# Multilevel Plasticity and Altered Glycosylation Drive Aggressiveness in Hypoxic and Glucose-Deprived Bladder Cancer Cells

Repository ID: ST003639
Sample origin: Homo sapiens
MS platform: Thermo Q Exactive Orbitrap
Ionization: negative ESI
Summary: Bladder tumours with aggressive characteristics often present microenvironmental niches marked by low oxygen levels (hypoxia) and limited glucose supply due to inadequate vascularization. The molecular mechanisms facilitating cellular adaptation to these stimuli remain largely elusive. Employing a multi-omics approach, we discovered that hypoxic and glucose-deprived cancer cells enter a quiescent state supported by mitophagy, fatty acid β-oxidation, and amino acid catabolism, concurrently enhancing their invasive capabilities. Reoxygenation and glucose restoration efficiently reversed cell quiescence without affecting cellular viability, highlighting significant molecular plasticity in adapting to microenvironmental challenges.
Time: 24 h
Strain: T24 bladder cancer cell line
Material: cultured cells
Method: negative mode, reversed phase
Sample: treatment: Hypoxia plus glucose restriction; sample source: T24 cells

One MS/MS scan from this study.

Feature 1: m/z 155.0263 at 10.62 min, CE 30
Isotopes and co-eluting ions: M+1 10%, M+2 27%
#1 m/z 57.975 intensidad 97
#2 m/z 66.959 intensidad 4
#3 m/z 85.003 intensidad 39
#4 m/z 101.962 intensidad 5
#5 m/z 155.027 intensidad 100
Likely inorganic or metal-containing ion. Estimated probability 0.65.
